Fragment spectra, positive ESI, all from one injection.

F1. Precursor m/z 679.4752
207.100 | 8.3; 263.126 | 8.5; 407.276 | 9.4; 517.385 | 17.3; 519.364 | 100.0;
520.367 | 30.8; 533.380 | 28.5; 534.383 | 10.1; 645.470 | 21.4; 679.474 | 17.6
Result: Best ion formula, uncertain: C37H68NaO9+. RT = 8.5 min

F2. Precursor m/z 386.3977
267.268 | 9.2; 282.315 | 77.1 "C19H40N+"; 283.319 | 14.0; 284.332 | 97.7 "C19H42N+"; 285.332 | 13.8;
300.326 | 100.0 "C19H42NO+ loss of C5H10O"; 301.329 | 13.2; 368.388 | 17.7; 384.405 | 5.0; 386.396 | 5.2
Result: Ion C24H52NO2+, likely [M+H]+ of C24H51NO2; structure open. Confidence 0.72. RT = 9.4 min

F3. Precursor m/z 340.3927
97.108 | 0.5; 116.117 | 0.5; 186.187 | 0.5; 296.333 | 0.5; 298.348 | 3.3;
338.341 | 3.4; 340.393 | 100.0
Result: Best ion formula, uncertain: C23H50N+. RT = 8.9 min

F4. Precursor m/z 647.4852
211.059 | 11.9 "C8H12NaO5+"; 247.131 | 11.2 "C13H20NaO3+"; 303.155 | 13.2; 313.272 | 12.1; 335.220 | 12.3 "C18H32NaO4+";
407.277 | 18.1 "C22H40NaO5+"; 518.391 | 13.4; 559.396 | 100.0 "C32H56NaO6+ loss of C5H12O"; 560.400 | 35.1; 647.488 | 15.0 "precursor"
Result: Best ion formula, uncertain: C37H68NaO7+. RT = 9.1 min

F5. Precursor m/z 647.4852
198.051 | 16.8; 209.116 | 17.6 "C10H18NaO3+"; 211.059 | 17.4 "C8H12NaO5+"; 303.156 | 16.6 "C16H24NaO4+"; 313.274 | 23.0 "C19H37O3+";
407.276 | 40.0 "C22H40NaO5+"; 518.393 | 38.5; 559.395 | 100.0; 560.397 | 38.1; 647.485 | 22.0 "precursor"
Result: Best ion formula, uncertain: C37H68NaO7+. Confidence 0.68. RT = 9.2 min

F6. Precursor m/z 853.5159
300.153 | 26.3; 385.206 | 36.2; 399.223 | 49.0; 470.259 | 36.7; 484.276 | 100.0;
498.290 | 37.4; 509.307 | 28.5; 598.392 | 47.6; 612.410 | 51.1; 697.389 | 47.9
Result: No confident match or formula. RT = 5.5 min

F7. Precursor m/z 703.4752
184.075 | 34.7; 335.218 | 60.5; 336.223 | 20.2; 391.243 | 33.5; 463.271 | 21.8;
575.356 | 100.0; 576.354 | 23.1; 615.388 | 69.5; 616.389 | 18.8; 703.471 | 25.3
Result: Not annotated. RT = 7.6 min

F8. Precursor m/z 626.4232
183.151 | 31.2 "C10H19N2O+"; 211.145 | 68.0 "C11H19N2O2+"; 296.198 | 100.0 "C15H26N3O3+"; 297.200 | 19.4; 324.226 | 10.2 "C12H30N5O5+";
381.249 | 34.3; 382.251 | 10.1; 623.032 | 34.8; 624.034 | 11.7; 626.422 | 12.6 "precursor"
Result: Best ion formula, uncertain: C30H56N7O7+. Confidence 0.56. RT = 6.8 min.
Structure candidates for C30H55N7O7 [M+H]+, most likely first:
CC(C)CC(CO)NC(=O)C(CCC(N)=O)NC(=O)C(C)(C)NC(=O)C(C)(C)NC(=O)C(CC(C)C)NC(=O)C1CCCN1 (in silico) 10%
none of these 90%

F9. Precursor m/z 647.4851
198.053 | 11.9 "C9H10O5+•"; 211.057 | 12.6 "C8H12NaO5+"; 335.218 | 10.5; 407.274 | 23.0; 507.364 | 10.5;
518.396 | 13.1; 559.397 | 100.0 "C32H56NaO6+ loss of C5H12O"; 560.400 | 36.9; 629.475 | 13.5 "C37H66NaO6+ loss of H2O"; 647.485 | 22.1 "precursor"
Result: Best ion formula, uncertain: C37H68NaO7+. RT = 9.1 min

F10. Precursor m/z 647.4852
225.112 | 4.0; 313.272 | 5.2; 335.219 | 36.1 "C18H32NaO4+"; 336.221 | 7.1; 391.246 | 16.4 "C21H36NaO5+";
392.246 | 3.8; 537.378 | 6.1; 543.367 | 9.5; 557.376 | 5.6; 647.485 | 100.0 "precursor"
Result: Best ion formula, uncertain: C37H68NaO7+. Confidence 0.78. RT = 8.8 min

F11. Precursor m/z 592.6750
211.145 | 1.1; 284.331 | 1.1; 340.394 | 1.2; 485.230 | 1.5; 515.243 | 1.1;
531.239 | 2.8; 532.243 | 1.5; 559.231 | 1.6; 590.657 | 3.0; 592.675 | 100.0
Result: Ion C41H86N+, likely [M+H]+ of C41H85N; structure open. RT = 7.9 min

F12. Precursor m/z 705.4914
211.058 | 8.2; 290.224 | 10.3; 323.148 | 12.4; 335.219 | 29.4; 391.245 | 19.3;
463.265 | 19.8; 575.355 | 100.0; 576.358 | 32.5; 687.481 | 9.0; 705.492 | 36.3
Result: Unassigned. RT = 7.8 min

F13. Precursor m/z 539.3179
101.077 | 12.5; 114.060 | 9.4; 131.084 | 4.4; 211.145 | 6.8 "C11H19N2O2+"; 214.120 | 12.6 "C9H16N3O3+";
242.114 | 100.0 "C10H16N3O4+"; 243.117 | 8.2; 256.129 | 6.5; 313.186 | 8.3 "C9H25N6O6+"; 341.180 | 23.6 "C10H25N6O7+"
Result: Best ion formula, uncertain: C25H43N6O7+. Confidence 0.51. RT = 5.7 min

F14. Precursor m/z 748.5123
180.141 | 28.6; 184.076 | 35.2 "C12H10NO+"; 239.239 | 16.1 "C16H31O+"; 313.274 | 23.4 "C19H37O3+"; 317.249 | 21.9 "C21H33O2+";
352.152 | 23.3 "C14H27NO7P+"; 573.486 | 100.0; 574.487 | 37.0; 605.549 | 43.6; 606.554 | 25.7
Result: Best ion formula, uncertain: C39H75NO10P+. Confidence 0.55. RT = 8.2 min

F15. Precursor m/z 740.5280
326.243 | 43.8; 340.222 | 15.7 "C12H30N5O6+"; 354.238 | 93.6 "C13H32N5O6+"; 355.242 | 16.7; 439.291 | 25.4;
453.306 | 100.0 "C18H41N6O7+"; 454.310 | 25.6; 510.329 | 39.5; 511.331 | 11.9; 524.346 | 9.2
Result: [M+H]+ of C37H69N7O8; a weak lead is Hypocrin NPDG B, CCCCCCCC(=O)NC(C)(C)C(=O)NCC(=O)NC(CC(C)C)C(=O)NC(C)(C)C(=O)NCC(=O)NC(C(=O)NC(CO)CC(C)C)C(C)C or something close to it. Class: Polypeptides. Confidence 0.51. RT = 5.8 min

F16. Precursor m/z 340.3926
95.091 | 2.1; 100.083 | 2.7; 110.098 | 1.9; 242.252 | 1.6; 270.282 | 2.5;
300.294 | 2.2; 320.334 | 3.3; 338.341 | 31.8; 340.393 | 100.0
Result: Best ion formula, uncertain: C23H50N+. A better scan would help confirm this. RT = 9.1 min

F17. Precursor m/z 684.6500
264.270 | 27.9 "C18H34N+"; 265.252 | 24.0 "C18H33O+"; 270.274 | 6.8; 282.279 | 100.0 "C18H36NO+"; 283.283 | 12.9;
300.289 | 42.9 "C18H38NO2+"; 301.286 | 6.0; 648.629 | 8.6 "C42H82NO3+ loss of 2 H2O"; 666.643 | 29.1 "C42H84NO4+ loss of H2O"; 667.638 | 17.2
Result: Tentatively the lipid Cer 42:0;O4 (C42H85NO5, [M+H]+). Confidence 0.52. RT = 9.1 min

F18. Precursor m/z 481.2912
355.225 | 64.8 "C21H32NaO3+"; 356.230 | 11.3; 373.235 | 3.8 "C21H34NaO4+"; 481.292 | 100.0 "precursor"
Result: Ion C28H42NaO5+, likely [M+Na]+ of C28H42O5; structure open. Class: Prenol lipids. Confidence 0.81. RT = 7.3 min.
Structure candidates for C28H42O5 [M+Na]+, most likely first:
Chaxine B, CC(C)C(C)C=CC(C)C1CCC2C(=CC(=O)OC3(C)CCC(O)CC3=O)C(=O)CCC21C 30%
CC(C)C(C)C=CC(C)C1CCC2C(=CC(=O)OC3CCC(C)(O)C(=O)C3)C(=O)CCC21C 5%
none of these 65%

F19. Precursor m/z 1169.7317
148.099 | 1.0 "C6H14NO3+"; 282.286 | 0.7; 318.302 | 7.7 "C18H40NO3+"; 319.305 | 1.2; 550.370 | 1.0;
612.410 | 0.8; 620.382 | 1.6; 635.409 | 1.6; 636.418 | 1.0; 1169.734 | 100.0 "precursor"
Result: Best ion formula, uncertain: C56H98N12NaO13+. Another ion of the same compound would help confirm this. Confidence 0.66. RT = 5.5 min

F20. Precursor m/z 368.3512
267.273 | 6.6; 282.315 | 100.0 "C19H40N+ loss of C4H6O2"; 283.316 | 17.6; 326.337 | 13.9
Result: The ion is C23H46NO2+. A better scan would help confirm this. Confidence 0.91. RT = 9.1 min

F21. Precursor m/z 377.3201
157.103 | 42.5; 183.117 | 59.2 "C14H15+"; 199.148 | 32.1 "C15H19+"; 209.134 | 32.4 "C16H17+"; 211.149 | 43.7 "C16H19+";
225.164 | 35.4 "C17H21+"; 237.163 | 69.4 "C18H21+"; 251.182 | 47.0 "C19H23+"; 252.188 | 100.0 "C19H24+•"; 253.192 | 59.3
Result: Best ion formula, uncertain: C28H41+. Confidence 0.73. RT = 9.0 min.
Structure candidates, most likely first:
CC(C)C(C)C=CC(C)C1CC=C2C3=C(CCC21C)C1(C)CCC(O)CC1=CC3 as [M+H-H2O]+ 8%
CC(C)C(C)C=CC(C)C1CCC2C3=CC=C4C=CCCC4(C)C3=CCC21C as [M+H]+ 7%
none of these 85%

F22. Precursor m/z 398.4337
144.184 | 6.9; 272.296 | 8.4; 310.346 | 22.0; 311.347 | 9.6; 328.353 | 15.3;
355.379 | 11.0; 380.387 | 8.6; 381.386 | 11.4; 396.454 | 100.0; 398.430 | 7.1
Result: Best ion formula, uncertain: C26H56NO+. A better scan would help confirm this. Much of the strong signal is not assigned to this ion. RT = 9.3 min

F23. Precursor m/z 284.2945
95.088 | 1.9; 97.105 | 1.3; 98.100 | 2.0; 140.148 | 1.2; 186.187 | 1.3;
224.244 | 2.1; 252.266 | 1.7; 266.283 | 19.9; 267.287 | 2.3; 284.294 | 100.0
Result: The ion is C18H38NO+. A better scan would help confirm this. RT = 8.5 min

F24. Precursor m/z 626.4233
183.152 | 33.7; 211.145 | 87.4 "C11H19N2O2+"; 296.197 | 100.0; 297.200 | 20.2; 324.228 | 14.9;
381.250 | 35.1; 382.251 | 9.2; 623.036 | 20.7; 624.036 | 8.9; 626.423 | 12.4 "precursor"
Result: Best ion formula, uncertain: C30H56N7O7+. Confidence 0.56. RT = 6.7 min.
Structure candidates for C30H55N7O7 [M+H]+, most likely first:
CC(C)CC(CO)NC(=O)C(CCC(N)=O)NC(=O)C(C)(C)NC(=O)C(C)(C)NC(=O)C(CC(C)C)NC(=O)C1CCCN1 (in silico) 10%
none of these 90%

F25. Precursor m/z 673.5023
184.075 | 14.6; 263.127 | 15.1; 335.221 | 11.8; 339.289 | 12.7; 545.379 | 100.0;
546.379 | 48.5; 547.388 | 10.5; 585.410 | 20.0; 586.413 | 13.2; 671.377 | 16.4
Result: No confident match or formula. RT = 9.3 min

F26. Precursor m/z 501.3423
107.054 | 26.2; 177.129 | 37.5 "C12H17O+"; 178.134 | 4.7; 183.151 | 100.0 "C10H19N2O+"; 184.154 | 9.1;
211.146 | 35.0 "C11H19N2O2+"; 212.148 | 4.3; 291.206 | 7.2; 386.277 | 8.6
Result: Ion C28H45N4O4+, likely [M+H]+ of C28H44N4O4; structure open. Confidence 0.86. RT = 5.8 min

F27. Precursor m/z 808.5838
146.985 | 100.0 "C4H4O4P+"; 164.995 | 7.3; 184.075 | 43.3; 603.534 | 29.8; 604.539 | 13.0;
625.517 | 55.8; 626.519 | 23.9; 749.510 | 38.6 "C41H75NaO8P+ loss of C3H9N"; 750.513 | 18.9; 808.583 | 39.2 "precursor"
Result: The ion is C44H84NNaO8P+. Class: Glycerophospholipids. Confidence 0.95. RT = 7.7 min

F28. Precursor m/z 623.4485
183.151 | 31.7 "C10H19N2O+"; 211.145 | 100.0 "C11H19N2O2+"; 215.176 | 23.5 "C11H23N2O2+"; 324.228 | 99.9; 325.230 | 18.2;
409.279 | 36.6 "C16H37N6O6+"; 475.992 | 18.4; 477.989 | 28.7; 540.005 | 80.8; 558.017 | 25.5
Result: [M+H]+ of C32H58N6O6; a weak lead is CCC(C)C(NC(=O)C1CCCN1)C(=O)NC(CC(C)C)C(=O)NC(C)(C)C(=O)N1CCCC1C(=O)NC(CO)CC(C)C or something close to it. Confidence 0.50. RT = 6.0 min.
Structure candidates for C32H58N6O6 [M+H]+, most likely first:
CCC(C)C(NC(=O)C1CCCN1)C(=O)NC(CC(C)C)C(=O)NC(C)(C)C(=O)N1CCCC1C(=O)NC(CO)CC(C)C 20%
none of these 80%

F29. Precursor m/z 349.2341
95.092 | 16.6; 107.092 | 10.3; 142.163 | 16.7; 145.109 | 11.6; 210.187 | 37.7;
221.116 | 100.0 "C11H18NaO3+"; 223.131 | 15.3 "C11H20NaO3+"; 231.139 | 11.8; 261.148 | 19.4 "C14H22NaO3+ loss of C5H12O"; 308.255 | 20.2
Result: Ion C19H34NaO4+, likely [M+Na]+ of C19H34O4; structure open. A better scan would help confirm this. Confidence 0.75. RT = 7.0 min

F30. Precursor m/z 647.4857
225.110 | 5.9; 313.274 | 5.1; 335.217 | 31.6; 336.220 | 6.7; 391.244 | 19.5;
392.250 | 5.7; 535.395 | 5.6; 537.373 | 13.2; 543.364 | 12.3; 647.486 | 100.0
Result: Best ion formula, uncertain: C37H68NaO7+. A better scan would help confirm this. RT = 8.8 min

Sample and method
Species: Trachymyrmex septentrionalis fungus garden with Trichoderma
Acquired on: impact
Study design: Extracts of Trachymyrmex septentrionalis fungus garden and ants (adults, and treated groups) colonized or treated with three Trichoderma strains, compared with PBS control. The design aims to profile metabolites produced by Trichoderma in fungus gardens.
Sample: material: fungus garden; treatment: Trichoderma sp. JKS1921; extract: dichloromethane-methanol 2:1
Data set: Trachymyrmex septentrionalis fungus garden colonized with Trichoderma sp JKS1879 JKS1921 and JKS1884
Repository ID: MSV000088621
